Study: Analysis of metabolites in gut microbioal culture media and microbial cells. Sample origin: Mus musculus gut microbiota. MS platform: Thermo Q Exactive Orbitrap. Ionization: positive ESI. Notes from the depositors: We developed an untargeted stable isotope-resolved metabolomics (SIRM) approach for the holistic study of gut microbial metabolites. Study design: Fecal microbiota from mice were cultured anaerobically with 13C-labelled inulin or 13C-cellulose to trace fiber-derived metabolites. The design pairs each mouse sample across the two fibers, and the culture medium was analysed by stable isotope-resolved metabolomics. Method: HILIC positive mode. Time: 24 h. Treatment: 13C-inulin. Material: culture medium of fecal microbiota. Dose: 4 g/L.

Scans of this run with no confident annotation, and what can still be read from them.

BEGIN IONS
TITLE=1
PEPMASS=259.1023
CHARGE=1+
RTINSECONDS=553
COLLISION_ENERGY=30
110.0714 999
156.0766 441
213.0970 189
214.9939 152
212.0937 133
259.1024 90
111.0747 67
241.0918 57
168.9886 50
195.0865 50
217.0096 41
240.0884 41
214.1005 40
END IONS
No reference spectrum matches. Formula candidates: C9H15N4O5+ (score 0.32, explains 40%). Losses from the precursor: CH2O2 to 213.0970. Low-mass fragments fit 156.0766 C6H10N3O2+, 110.0714 C5H8N3+. Often a marker: 110.0714 (histidine immonium); isomers are possible.

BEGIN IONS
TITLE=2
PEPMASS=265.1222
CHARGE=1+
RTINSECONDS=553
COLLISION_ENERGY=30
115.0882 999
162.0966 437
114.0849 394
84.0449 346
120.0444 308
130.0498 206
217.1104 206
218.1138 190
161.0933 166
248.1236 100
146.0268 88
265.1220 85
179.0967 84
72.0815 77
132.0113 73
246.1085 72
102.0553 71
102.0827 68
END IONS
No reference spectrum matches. No formula scored well. Low-mass fragments fit 130.0498 C5H8NO3+, 102.0553 C4H8NO2+, 84.0449 C4H6NO+, 72.0815 C4H10N+. Often a marker: 84.0449 (glutamate or glutamine fragment); isomers are possible.

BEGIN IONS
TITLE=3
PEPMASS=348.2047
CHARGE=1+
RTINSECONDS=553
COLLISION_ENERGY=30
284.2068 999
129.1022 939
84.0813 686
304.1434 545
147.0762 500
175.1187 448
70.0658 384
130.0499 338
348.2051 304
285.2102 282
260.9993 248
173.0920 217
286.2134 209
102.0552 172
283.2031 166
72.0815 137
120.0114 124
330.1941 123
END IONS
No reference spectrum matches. No formula scored well. Low-mass fragments fit 173.0920 C7H13N2O3+, 147.0762 C5H11N2O3+, 130.0499 C5H8NO3+, 129.1022 C6H13N2O+, 102.0552 C4H8NO2+, 84.0813 C5H10N+, 72.0815 C4H10N+, 70.0658 C4H8N+. Often a marker: 84.0813 (lysine or pipecolate immonium), 70.0658 (proline immonium); isomers are possible. The spectrum may be mixed.

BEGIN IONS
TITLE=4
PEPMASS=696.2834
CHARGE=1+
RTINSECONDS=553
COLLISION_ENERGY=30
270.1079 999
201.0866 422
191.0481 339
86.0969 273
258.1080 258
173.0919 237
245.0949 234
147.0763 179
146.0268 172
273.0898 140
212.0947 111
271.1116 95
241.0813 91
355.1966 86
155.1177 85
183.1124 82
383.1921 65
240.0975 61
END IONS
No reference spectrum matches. No formula scored well. Low-mass fragments fit 173.0919 C7H13N2O3+, 155.1177 C8H15N2O+, 147.0763 C5H11N2O3+, 86.0969 C5H12N+. Often a marker: 86.0969 (leucine or isoleucine immonium); isomers are possible.

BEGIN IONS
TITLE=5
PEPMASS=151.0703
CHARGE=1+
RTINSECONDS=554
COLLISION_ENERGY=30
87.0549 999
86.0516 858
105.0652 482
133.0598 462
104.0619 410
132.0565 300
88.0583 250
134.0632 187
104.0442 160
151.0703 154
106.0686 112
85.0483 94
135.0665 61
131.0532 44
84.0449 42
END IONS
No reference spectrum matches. No formula scored well. Losses from the precursor: H2O to 133.0598, CH2O2 to 105.0652, CH2O2 + H2O to 87.0549. Low-mass fragments fit 87.0549 C3H7N2O+.

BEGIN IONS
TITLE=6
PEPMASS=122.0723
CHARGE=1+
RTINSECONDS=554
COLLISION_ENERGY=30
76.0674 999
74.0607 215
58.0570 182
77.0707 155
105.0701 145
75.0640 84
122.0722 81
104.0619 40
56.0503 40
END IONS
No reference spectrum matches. No formula scored well. Losses from the precursor: CH2O2 to 76.0674, CH2O2 + H2O to 58.0570. Low-mass fragments fit 105.0701 C8H9+.

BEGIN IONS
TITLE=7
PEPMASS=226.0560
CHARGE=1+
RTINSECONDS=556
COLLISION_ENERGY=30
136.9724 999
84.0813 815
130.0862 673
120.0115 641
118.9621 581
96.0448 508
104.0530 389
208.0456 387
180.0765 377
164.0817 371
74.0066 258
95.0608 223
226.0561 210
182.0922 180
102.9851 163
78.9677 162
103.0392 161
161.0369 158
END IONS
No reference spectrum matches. No formula scored well. Losses from the precursor: H2O to 208.0456. The spectrum may be mixed.

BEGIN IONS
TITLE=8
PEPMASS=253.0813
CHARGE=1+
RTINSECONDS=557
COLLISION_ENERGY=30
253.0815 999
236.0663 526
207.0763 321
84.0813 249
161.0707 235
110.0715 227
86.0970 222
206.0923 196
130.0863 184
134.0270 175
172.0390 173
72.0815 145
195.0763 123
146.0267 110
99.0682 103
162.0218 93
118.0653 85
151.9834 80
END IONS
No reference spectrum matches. No formula scored well. Losses from the precursor: CH2O2 to 207.0763. Low-mass fragments fit 130.0863 C6H12NO2+, 118.0653 C8H8N+, 110.0715 C5H8N3+, 86.0970 C5H12N+, 84.0813 C5H10N+, 72.0815 C4H10N+. Often a marker: 110.0715 (histidine immonium), 86.0970 (leucine or isoleucine immonium), 84.0813 (lysine or pipecolate immonium); isomers are possible.

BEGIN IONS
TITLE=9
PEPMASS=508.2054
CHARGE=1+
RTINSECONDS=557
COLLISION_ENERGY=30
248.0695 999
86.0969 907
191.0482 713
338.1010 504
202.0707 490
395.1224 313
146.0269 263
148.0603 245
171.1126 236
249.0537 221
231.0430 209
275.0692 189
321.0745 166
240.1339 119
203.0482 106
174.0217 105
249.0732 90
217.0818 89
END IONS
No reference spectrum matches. No formula scored well. Low-mass fragments fit 86.0969 C5H12N+. Often a marker: 86.0969 (leucine or isoleucine immonium); isomers are possible.

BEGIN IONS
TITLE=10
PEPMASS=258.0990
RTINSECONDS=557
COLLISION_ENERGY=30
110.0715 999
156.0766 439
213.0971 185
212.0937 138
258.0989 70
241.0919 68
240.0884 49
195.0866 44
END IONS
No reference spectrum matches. No formula scored well. Losses from the precursor: CH2O2 to 212.0937. Low-mass fragments fit 156.0766 C6H10N3O2+, 110.0715 C5H8N3+. Often a marker: 110.0715 (histidine immonium); isomers are possible.

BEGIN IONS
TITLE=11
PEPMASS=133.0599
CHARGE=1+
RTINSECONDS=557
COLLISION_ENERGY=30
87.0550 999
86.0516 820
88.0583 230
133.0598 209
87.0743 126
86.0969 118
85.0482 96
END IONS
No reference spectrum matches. No formula scored well. Losses from the precursor: CH2O2 to 87.0550. Low-mass fragments fit 87.0550 C3H7N2O+.

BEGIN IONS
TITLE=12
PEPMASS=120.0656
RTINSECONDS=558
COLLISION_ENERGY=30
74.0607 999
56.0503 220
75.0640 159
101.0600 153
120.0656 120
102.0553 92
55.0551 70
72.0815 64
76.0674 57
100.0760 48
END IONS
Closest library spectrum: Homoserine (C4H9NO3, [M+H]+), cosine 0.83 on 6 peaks; too weak to name it. No formula scored well. Losses from the precursor: CH2O2 to 74.0607, CH2O2 + H2O to 56.0503. Low-mass fragments fit 102.0553 C4H8NO2+, 74.0607 C3H8NO+, 72.0815 C4H10N+.

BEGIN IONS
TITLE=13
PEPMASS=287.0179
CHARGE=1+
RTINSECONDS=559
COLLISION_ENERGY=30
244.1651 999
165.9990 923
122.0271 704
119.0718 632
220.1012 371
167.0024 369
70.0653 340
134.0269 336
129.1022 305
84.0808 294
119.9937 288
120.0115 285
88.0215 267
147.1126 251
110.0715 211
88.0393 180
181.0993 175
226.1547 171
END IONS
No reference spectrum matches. No formula scored well. Low-mass fragments fit 88.0393 C3H6NO2+, 84.0808 C5H10N+, 70.0653 C4H8N+. Often a marker: 84.0808 (lysine or pipecolate immonium), 70.0653 (proline immonium); isomers are possible. The spectrum may be mixed.

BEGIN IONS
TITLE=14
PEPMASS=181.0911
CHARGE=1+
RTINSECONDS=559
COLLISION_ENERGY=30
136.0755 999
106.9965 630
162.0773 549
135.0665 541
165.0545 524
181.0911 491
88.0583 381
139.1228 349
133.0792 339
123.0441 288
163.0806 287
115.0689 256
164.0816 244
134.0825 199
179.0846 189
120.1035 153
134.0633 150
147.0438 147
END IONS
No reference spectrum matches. No formula scored well. Losses from the precursor: H2O to 163.0806.

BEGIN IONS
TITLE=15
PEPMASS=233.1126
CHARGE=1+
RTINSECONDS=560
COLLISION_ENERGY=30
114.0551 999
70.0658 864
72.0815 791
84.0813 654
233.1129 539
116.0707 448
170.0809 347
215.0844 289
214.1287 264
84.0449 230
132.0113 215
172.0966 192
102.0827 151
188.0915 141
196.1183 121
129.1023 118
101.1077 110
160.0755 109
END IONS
Tentative composition C9H17N2O5+.
Assigned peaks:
70.0658 C4H8N+
72.0815 C4H10N+
84.0449 C4H6NO+
84.0813 C5H10N+
101.1077 C5H13N2+
114.0551 C5H8NO2+
116.0707 C5H10NO2+
129.1023 C6H13N2O+
170.0809 C8H12NO3+ (CH5NO2 lost)
172.0966 C8H14NO3+ (CH3NO2 lost)
188.0915 C8H14NO4+ (CH3NO lost)
233.1129 C9H17N2O5+ (precursor)
